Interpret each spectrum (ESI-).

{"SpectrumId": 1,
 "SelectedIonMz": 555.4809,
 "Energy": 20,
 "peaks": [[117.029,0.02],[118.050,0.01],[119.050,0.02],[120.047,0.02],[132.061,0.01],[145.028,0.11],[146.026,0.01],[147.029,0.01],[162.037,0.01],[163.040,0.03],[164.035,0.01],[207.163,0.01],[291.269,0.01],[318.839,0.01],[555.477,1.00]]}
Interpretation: Ion formula C37H63O3-; adduct and structure open. This scan alone may not settle the call. Observed at 6.5 min.

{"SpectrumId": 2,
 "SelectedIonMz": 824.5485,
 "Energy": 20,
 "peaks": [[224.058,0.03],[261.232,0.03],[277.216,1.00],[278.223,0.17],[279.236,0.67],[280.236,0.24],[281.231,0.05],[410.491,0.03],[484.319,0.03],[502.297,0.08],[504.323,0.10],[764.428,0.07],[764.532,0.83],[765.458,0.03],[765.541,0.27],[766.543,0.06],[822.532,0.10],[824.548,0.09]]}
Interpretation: Ion formula probably C45H79NO10P-. This scan alone may not settle the call. Observed at 3.9 min.

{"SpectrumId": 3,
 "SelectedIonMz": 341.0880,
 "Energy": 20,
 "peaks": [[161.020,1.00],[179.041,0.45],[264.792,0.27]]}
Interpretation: Ion formula probably C15H17O9-. This scan alone may not settle the call. Much of the strong signal is not assigned to this ion. Observed at 0.5 min.

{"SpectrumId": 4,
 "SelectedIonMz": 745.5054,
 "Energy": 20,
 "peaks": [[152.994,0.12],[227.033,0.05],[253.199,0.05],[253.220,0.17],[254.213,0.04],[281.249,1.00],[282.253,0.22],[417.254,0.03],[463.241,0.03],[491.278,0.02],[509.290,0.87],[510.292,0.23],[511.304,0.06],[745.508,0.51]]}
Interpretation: No formula scored well. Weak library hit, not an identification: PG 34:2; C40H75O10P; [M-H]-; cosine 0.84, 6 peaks. Observed at 3.9 min.

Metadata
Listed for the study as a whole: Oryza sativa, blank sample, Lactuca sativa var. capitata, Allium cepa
MS platform: Waters Xevo G2 Q-Tof
Run details: growth med: soil (promix and vermiculite); cultivar: Syuuzan; tissue: leaf, stem
Project: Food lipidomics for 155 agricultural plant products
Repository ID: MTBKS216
